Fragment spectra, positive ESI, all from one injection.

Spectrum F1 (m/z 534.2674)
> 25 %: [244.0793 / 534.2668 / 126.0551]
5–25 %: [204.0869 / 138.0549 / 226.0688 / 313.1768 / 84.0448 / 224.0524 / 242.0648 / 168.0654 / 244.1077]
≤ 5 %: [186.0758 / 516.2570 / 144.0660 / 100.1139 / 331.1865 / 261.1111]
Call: Main product ions: 244.0793 C8H15NNaO6+, 226.0688 C8H13NNaO5+, 204.0869 C8H14NO5+, 138.0549 C7H8NO2+, 126.0551 C6H8NO2+, 84.0448 C4H6NO+. C26H41NNaO9+; most likely C26H41NO9 as [M+Na]+. No structure assigned. Class: Organooxygen compounds. Retention 7.7 min.

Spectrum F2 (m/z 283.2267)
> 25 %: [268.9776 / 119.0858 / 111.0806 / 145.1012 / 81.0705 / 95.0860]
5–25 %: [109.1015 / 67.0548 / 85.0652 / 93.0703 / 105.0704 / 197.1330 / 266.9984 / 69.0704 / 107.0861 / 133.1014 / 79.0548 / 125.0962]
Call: Fragment formulas: 145.1012 C11H13+, 119.0858 C9H11+, 111.0806 C7H11O+. Composition C17H31O3+; not identified further. Retention 7.8 min.

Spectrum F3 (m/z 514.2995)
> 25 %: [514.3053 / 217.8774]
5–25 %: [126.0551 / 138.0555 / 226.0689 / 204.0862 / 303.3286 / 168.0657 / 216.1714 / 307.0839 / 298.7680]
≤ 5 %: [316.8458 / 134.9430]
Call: Small ions: 168.0657 C8H10NO3+, 138.0555 C7H8NO2+, 126.0551 C6H8NO2+. Formula: undetermined. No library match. Retention 7.8 min.

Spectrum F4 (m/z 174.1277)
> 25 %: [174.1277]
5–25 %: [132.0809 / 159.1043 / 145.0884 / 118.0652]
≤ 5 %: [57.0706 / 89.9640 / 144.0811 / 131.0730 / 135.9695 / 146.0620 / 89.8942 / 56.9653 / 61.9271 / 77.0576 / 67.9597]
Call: Mass differences fit C3H6 to 132.0809, C4H8 to 118.0652. Peaks explained: 132.0809 C9H10N+, 118.0652 C8H8N+, 57.0706 C4H9+. Tentatively 2,2,4-Trimethyl-1,2-dihydroquinoline, CC1=CC(C)(C)Nc2ccccc21 (C12H15N, [M+H]+). Retention 7.9 min.
Possible structures for C12H15N [M+H]+ (probability): 2,2,4-Trimethyl-1,2-dihydroquinoline, CC1=CC(C)(C)Nc2ccccc21: 0.57; 3-tert-butyl-1H-indole, CC(C)(C)c1c[nH]c2ccccc12: 0.06; 2-tert-butyl-3H-indole, CC(C)(C)C1=Nc2ccccc2C1: 0.04; other: 0.33

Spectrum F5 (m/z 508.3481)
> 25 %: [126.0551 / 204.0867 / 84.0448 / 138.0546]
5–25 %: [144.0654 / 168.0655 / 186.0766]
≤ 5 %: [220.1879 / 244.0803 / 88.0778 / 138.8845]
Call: Small ions: 168.0655 C8H10NO3+, 144.0654 C6H10NO3+, 126.0551 C6H8NO2+, 84.0448 C4H6NO+. Formula: undetermined. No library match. Retention 7.9 min.

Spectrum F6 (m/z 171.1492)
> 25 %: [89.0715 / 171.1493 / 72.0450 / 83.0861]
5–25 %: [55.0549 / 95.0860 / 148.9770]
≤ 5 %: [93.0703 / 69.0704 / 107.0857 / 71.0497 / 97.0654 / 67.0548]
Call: C9H19N2O+; most likely C9H18N2O as [M+H]+. No structure assigned. Retention 8.0 min.
Possible structures for C9H18N2O [M+H]+ (probability): 3-Cyclohexyl-1,1-dimethylurea, CN(C)C(=O)NC1CCCCC1: 0.28; other: 0.72

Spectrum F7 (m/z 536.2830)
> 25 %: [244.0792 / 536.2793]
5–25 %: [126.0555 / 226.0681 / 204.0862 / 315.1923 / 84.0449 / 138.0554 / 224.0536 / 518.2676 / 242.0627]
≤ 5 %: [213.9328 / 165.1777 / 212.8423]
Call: Fragment formulas: 244.0792 C8H15NNaO6+, 226.0681 C8H13NNaO5+, 204.0862 C8H14NO5+, 138.0554 C7H8NO2+, 126.0555 C6H8NO2+, 84.0449 C4H6NO+. Best ion formula, uncertain: C26H43NNaO9+. Retention 8.0 min.

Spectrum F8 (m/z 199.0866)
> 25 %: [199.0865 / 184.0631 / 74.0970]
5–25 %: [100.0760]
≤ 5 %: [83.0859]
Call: Best ion formula, uncertain: C12H11N2O+. Retention 8.0 min.
Possible structures for C12H10N2O [M+H]+ (probability): 1-Methoxy-9h-pyrido[3,4-b]indole, COc1nccc2c1[nH]c1ccccc12: 0.20; 3-methoxy-9H-pyrido[3,4-b]indole, COc1cc2c(cn1)[nH]c1ccccc12: 0.06; other: 0.74

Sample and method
Organism: Calothrix sp. PCC 6303
Acquired on: Q Exactive HF
Setting: shaking flask culture
Material: culture supernatant
Extract: solid phase extraction
Dataset: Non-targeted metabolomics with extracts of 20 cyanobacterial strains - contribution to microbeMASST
